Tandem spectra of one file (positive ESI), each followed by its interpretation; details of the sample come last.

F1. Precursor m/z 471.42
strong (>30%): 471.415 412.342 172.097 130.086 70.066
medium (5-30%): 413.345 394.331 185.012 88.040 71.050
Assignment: Small ions: 172.097 C8H14NO3+, 130.086 C6H12NO2+. Observed at 2650 s.

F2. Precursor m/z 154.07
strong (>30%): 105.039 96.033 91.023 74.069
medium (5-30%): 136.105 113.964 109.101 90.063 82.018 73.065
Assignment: Unknown. Observed at 2651 s.

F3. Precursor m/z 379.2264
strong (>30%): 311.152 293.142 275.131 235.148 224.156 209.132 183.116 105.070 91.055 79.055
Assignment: Small ions: 105.070 C8H9+, 91.055 C7H7+. Observed at 2652 s.

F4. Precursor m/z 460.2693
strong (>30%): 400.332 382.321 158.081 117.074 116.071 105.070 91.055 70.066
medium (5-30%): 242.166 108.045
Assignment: Small ions: 158.081 C7H12NO3+, 116.071 C5H10NO2+, 108.045 C6H6NO+, 105.070 C8H9+, 91.055 C7H7+. Observed at 2652 s.

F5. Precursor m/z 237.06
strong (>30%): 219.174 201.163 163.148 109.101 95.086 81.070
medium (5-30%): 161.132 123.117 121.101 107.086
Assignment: Small ions: 107.086 C8H11+, 95.086 C7H11+. Observed at 2653 s.

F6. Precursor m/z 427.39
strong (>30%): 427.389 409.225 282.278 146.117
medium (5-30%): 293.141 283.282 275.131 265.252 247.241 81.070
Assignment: Small ions: 146.117 C7H16NO2+. Observed at 2654 s.

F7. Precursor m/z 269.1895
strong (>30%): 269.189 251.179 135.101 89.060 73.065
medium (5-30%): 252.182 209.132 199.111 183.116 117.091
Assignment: Possibly a dimer of the ion at 135.101. Small ions: 135.101 C6H15O3+. Observed at 2659 s.

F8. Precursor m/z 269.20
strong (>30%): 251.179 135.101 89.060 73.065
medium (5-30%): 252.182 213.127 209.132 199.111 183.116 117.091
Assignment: Possibly a dimer of the ion at 135.101. Observed at 2660 s.

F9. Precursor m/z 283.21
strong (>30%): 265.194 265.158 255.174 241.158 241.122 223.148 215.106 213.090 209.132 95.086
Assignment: Small ions: 95.086 C7H11+. Observed at 2662 s.

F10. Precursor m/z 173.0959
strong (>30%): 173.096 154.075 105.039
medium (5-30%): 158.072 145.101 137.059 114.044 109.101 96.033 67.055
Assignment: Small ions: 145.101 C11H13+, 109.101 C8H13+. Observed at 2663 s.

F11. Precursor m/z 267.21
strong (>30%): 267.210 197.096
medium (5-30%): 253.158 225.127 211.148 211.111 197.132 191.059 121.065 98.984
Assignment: No confident match or formula. Observed at 2663 s.

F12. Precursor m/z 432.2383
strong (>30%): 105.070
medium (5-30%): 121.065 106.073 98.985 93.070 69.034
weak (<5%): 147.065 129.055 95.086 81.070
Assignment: Small ions: 121.065 C8H9O+, 105.070 C8H9+. Observed at 2664 s.

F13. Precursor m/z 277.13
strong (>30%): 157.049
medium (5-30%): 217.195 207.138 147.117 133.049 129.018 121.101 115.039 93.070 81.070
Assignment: Small ions: 147.117 C11H15+, 133.049 C5H9O4+, 129.018 C5H5O4+, 121.101 C9H13+, 115.039 C5H7O3+, 93.070 C7H9+. Observed at 2665 s.

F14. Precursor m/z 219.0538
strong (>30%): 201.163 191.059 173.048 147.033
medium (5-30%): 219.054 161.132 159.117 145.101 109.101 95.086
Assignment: Not annotated. Observed at 2666 s.

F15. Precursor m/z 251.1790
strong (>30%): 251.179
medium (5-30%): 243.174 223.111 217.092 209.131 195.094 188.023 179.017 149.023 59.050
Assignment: Unknown. Observed at 2667 s.

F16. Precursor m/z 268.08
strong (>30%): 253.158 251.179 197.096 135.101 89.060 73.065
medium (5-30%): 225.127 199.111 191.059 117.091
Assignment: Small ions: 117.091 C6H13O2+. Observed at 2668 s.

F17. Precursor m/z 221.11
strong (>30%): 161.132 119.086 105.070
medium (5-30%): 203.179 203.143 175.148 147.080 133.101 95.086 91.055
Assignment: Small ions: 161.132 C12H17+, 133.101 C10H13+, 119.086 C9H11+, 105.070 C8H9+, 95.086 C7H11+, 91.055 C7H7+. Observed at 2670 s.

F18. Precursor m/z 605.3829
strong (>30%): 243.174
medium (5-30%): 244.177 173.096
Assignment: Not annotated. Observed at 2670 s.

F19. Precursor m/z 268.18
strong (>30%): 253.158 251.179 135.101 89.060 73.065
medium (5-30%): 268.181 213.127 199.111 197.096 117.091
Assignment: Small ions: 117.091 C6H13O2+, 89.060 C4H9O2+. Observed at 2671 s.

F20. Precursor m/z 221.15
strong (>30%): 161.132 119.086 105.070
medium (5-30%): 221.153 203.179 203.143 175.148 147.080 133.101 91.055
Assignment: Unassigned. Observed at 2672 s.

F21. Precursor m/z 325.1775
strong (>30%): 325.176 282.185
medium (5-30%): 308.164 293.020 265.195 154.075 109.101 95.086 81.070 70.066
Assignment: Small ions: 109.101 C8H13+, 95.086 C7H11+. Observed at 2672 s.

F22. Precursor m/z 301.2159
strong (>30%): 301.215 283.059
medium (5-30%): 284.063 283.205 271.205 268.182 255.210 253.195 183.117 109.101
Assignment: Small ions: 109.101 C8H13+. Observed at 2674 s.

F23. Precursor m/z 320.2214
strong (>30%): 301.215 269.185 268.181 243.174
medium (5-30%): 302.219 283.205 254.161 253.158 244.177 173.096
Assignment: Not annotated. Observed at 2676 s.

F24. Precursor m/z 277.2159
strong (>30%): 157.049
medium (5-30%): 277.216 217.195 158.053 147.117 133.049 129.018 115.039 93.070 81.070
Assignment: Small ions: 147.117 C11H15+, 93.070 C7H9+. Observed at 2677 s.

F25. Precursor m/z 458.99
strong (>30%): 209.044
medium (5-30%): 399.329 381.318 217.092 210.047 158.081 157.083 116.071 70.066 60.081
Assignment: Small ions: 158.081 C7H12NO3+, 116.071 C5H10NO2+. Observed at 2678 s.

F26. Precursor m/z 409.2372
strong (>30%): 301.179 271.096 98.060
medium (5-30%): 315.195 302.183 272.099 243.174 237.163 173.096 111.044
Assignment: Small ions: 111.044 C6H7O2+, 98.060 C5H8NO+. Observed at 2679 s.

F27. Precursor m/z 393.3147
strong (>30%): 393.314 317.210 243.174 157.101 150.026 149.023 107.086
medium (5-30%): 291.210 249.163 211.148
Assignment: Small ions: 157.101 C12H13+, 107.086 C8H11+. Observed at 2679 s.

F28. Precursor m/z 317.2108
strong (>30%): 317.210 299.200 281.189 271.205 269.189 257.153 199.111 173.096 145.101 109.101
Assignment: Small ions: 145.101 C11H13+, 109.101 C8H13+. Observed at 2680 s.

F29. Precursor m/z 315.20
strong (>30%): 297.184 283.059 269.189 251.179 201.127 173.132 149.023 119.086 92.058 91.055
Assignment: Small ions: 91.055 C7H7+. Observed at 2680 s.

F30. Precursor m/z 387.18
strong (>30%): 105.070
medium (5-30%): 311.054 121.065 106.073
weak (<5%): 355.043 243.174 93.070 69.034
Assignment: Small ions: 121.065 C8H9O+, 105.070 C8H9+. Observed at 2681 s.

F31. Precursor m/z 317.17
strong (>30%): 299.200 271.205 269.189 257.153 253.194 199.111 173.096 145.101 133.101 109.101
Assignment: Small ions: 145.101 C11H13+, 109.101 C8H13+. Observed at 2681 s.

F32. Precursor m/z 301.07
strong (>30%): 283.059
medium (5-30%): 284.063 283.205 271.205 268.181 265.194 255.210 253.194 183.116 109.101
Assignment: Unassigned. Observed at 2683 s.

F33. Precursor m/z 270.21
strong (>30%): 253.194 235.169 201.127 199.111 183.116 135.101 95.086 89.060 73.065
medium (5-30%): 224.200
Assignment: No confident match or formula. Observed at 2684 s.

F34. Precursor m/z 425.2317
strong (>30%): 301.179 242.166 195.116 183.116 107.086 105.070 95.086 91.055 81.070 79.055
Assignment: Small ions: 107.086 C8H11+, 105.070 C8H9+, 95.086 C7H11+, 91.055 C7H7+. Observed at 2685 s.

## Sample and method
Sample origin: Aspergillus wentii
Mass spectrometer: Q Exactive
Data set: FAC-MS A terreus
Keywords: FAC-MS
